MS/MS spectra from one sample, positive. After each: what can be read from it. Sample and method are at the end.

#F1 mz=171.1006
79.051 37
83.039 32
84.078 31
93.074 72
97.100 627 C7H13+ loss of C2H2O3
98.105 76
101.097 40 C6H13O+ loss of C3H2O2
107.087 254 C8H11+ loss of CH2O2 + H2O
108.087 38
125.097 999 C8H13O+ loss of CH2O2
135.058 33
135.071 32
143.096 119
153.095 44
Identity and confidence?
C9H15O3+; most likely C9H14O3 as [M+H]+. No structure assigned. This scan alone may not settle the call. (p = 0.89). RT = 3.1 min.
Candidates, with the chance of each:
  Azelaic acid, O=C(O)CCCCCCCC(=O)O as [M+H-H2O]+ (0.10)
  2-ethyl-2,4-dimethyl-3H-furan-3-carboxylic acid, CCC1(C)OC=C(C)C1C(=O)O as [M+H]+ (0.03)
  2,2,5,5-tetramethyl-4-oxooxolane-3-carbaldehyde, CC1(C)OC(C)(C)C(C=O)C1=O as [M+H]+ (0.03)
  something else (0.84)

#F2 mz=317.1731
104.992 77
105.009 66
105.032 148
107.050 999 C7H7O+
108.026 141
108.054 75
133.063 228 C9H9O+
147.082 83 C10H11O+
149.058 941 C9H9O2+
150.017 88
150.060 352
155.109 69
169.105 83
187.108 171
188.107 87
200.033 123
257.255 82
260.027 69
279.151 82
281.147 156
282.160 129
283.155 68
What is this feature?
Tentative composition C19H25O4+. This scan alone may not settle the call. (p = 0.78). RT = 3.1 min

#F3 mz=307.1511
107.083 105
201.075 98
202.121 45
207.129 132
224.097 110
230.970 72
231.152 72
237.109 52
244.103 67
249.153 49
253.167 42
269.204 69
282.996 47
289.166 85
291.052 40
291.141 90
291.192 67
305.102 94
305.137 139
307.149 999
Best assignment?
Tentative composition C15H24NaO5+. Another ion of the same compound would help confirm this. RT = 3.1 min

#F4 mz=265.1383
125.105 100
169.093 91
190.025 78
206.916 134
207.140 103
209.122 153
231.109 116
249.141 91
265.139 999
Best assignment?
Tentative composition C13H22NaO4+. Another ion of the same compound would help confirm this. RT = 3.2 min

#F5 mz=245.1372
97.102 89 C7H13+
125.097 117 C8H13O+
143.092 39
146.999 37
153.096 39
154.093 28
165.105 23
171.096 54
189.111 180 C9H17O4+ loss of C3H4O
190.129 36
192.188 21
198.141 41
210.127 23
226.973 28
227.003 19
227.128 271 C12H19O4+ loss of H2O
228.130 42
245.137 999 C12H21O5+ precursor
What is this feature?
Tentative composition C12H21O5+. This scan alone may not settle the call. (p = 0.77). RT = 3.0 min

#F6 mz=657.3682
133.079 590
161.092 783
181.049 999
207.065 567
241.020 522 C6H9O10+
257.098 590
261.052 760
264.071 704
265.128 613 C11H21O7+
265.151 567
300.030 613
303.083 579
307.139 795
339.048 579
340.197 602
341.248 624
343.104 624 C15H19O9+
352.113 522
360.284 715
375.150 795 C13H27O12+
446.247 602
641.129 567
What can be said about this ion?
[M+Na]+ of C28H58O15; best candidate, uncertain: HO-PEG14-OH, OCCOCCOCCOCCOCCOCCOCCOCCOCCOCCOCCOCCOCCOCCO. Another ion of the same compound would help confirm this. (p = 0.60). RT = 3.0 min

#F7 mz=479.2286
107.050 359 C7H7O+
108.052 148
133.065 164 C9H9O+
147.080 158 C10H11O+
157.069 90
161.097 179 C11H13O+
187.109 427
263.107 91 C18H15O2+
269.092 80
281.103 96 C14H17O6+
281.154 999 C19H21O2+
282.152 212
293.228 85 C22H29+
299.164 313 C19H23O3+
306.154 90
308.109 79
317.164 206
318.177 91
323.161 180
324.173 99
347.165 97 C23H23O3+
365.181 145 C16H29O9+
What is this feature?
Tentatively OCC1OC(OC(CCc2ccc(O)cc2)CC(O)CCc2ccc(O)cc2)C(O)C(O)C1O or a related isomer (C25H34O9, [M+H]+). (p = 0.51). RT = 3.1 min.
Candidates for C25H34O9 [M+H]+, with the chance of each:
  OCC1OC(OC(CCc2ccc(O)cc2)CC(O)CCc2ccc(O)cc2)C(O)C(O)C1O (0.31)
  OCC1OC(OC(CCc2ccc(O)cc2)C(O)CCCc2ccc(O)cc2)C(O)C(O)C1O (0.04)
  something else (0.65)

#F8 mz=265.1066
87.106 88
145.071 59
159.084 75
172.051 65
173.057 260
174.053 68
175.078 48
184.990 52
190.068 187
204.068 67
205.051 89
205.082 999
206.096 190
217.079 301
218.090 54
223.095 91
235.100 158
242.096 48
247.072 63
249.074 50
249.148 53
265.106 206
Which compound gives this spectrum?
Ion formula C14H17O5+; adduct and structure open. This scan alone may not settle the call. Much of the strong signal is not assigned to this ion. RT = 3.1 min

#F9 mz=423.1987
107.051 31
131.053 33
163.074 107 C10H11O2+
167.069 999 C9H11O3+
168.074 78
177.090 39
179.072 37
181.082 35
193.084 190
219.098 67
233.116 41 C14H17O3+
237.113 65 C13H17O4+
251.127 46 C14H19O4+
323.134 42
355.158 142
356.147 51
387.133 42
387.179 185 C22H27O6+ loss of 2 H2O
388.185 41
405.195 189 C22H29O7+ loss of H2O
406.189 80
What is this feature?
[M+H]+ of C22H30O8; best candidate, uncertain: 5,5'-Dimethoxysecoisolariciresinol, COc1cc(CC(CO)C(CO)Cc2cc(OC)c(O)c(OC)c2)cc(OC)c1O. Likely class: Dibenzylbutane lignans. (p = 0.56). RT = 3.0 min.
Candidates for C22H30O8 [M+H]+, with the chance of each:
  5,5'-Dimethoxysecoisolariciresinol, COc1cc(CC(CO)C(CO)Cc2cc(OC)c(O)c(OC)c2)cc(OC)c1O (0.56)
  something else (0.44)

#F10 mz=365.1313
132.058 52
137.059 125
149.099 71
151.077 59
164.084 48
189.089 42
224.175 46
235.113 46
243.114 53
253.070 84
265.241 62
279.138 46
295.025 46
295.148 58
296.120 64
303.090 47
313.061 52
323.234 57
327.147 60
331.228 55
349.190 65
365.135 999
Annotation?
Tentative composition C20H22NaO5+. Another ion of the same compound would help confirm this. RT = 3.0 min

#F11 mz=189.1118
84.064 9
91.046 10
97.062 8
97.101 80 C7H13+ loss of C2H4O4
101.093 5
107.087 22 C8H11+ loss of CH6O4
108.091 6
109.065 6 C7H9O+ loss of C2H8O3
124.899 5
125.097 136 C8H13O+ loss of CH2O2 + H2O
126.098 9
143.113 12
153.091 15 C9H13O2+ loss of 2 H2O
170.117 6
171.044 7
171.099 104
171.141 10
172.110 18
189.112 999 C9H17O4+ precursor
Identity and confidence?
C9H17O4+; most likely C9H16O4 as [M+H]+. No structure assigned. This scan alone may not settle the call. (p = 0.91). RT = 3.1 min.
Candidates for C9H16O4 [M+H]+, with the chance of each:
  Azelaic acid, O=C(O)CCCCCCCC(=O)O (0.36)
  something else (0.64)

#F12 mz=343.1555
105.020 33
105.037 141
155.067 33
163.005 42
163.027 49
163.075 999 C10H11O2+
164.077 101
169.021 81
169.049 333 C8H9O4+
170.055 186
181.056 42
209.118 41 C12H17O3+
209.159 33
223.061 36
245.111 40
250.095 35
263.067 36
287.130 37
289.176 41
305.146 64
307.181 34
341.158 131
Identity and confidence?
Likely Di(propylene glycol) dibenzoate, CC(COCC(C)OC(=O)c1ccccc1)OC(=O)c1ccccc1 or a close isomer (C20H22O5, [M+H]+). (p = 0.75). RT = 3.2 min.
Candidates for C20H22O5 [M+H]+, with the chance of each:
  Di(propylene glycol) dibenzoate, CC(COCC(C)OC(=O)c1ccccc1)OC(=O)c1ccccc1 (0.43)
  something else (0.57)

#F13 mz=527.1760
155.058 31
181.049 999 C9H9O4+
182.052 100
183.059 37
184.073 31
185.080 332 C9H13O4+
199.058 57
283.035 34
291.110 32
325.087 75
343.100 117 C15H19O9+
344.107 46
Which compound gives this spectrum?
Tentatively COc1cc(C(=O)OCC2OC(Oc3cc(OC)c(OC)c(OC)c3)C(O)C(O)C2O)cc(OC)c1O or a related isomer (C24H30O13, [M+H]+). Likely class: Tannins. (p = 0.52). RT = 3.3 min.
Candidates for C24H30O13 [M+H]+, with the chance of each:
  COc1cc(C(=O)OCC2OC(Oc3cc(OC)c(OC)c(OC)c3)C(O)C(O)C2O)cc(OC)c1O (0.12)
  COc1cc(OC)c(OC2OC(COC(=O)c3cc(OC)c(O)c(OC)c3)C(O)C(O)C2O)c(OC)c1 (in silico) (0.04)
  something else (0.84)

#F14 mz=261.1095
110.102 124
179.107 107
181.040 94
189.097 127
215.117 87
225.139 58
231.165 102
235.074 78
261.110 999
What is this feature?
Tentative composition C13H18NaO4+. Another ion of the same compound would help confirm this. RT = 3.0 min

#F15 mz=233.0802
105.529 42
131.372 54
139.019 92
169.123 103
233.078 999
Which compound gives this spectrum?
Tentative composition C11H14NaO4+. Another ion of the same compound would help confirm this. RT = 3.2 min

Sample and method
Source: Homo sapiens
Instrument: maXis
Study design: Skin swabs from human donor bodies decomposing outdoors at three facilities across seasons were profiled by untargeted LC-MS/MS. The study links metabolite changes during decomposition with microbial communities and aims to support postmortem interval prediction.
Sample: material: skin swab; treatment: decomposition of donor body outdoors; clinical group: deceased; extract: 80% methanol; method: reverse phase C18, positive ESI, maXis II
Study: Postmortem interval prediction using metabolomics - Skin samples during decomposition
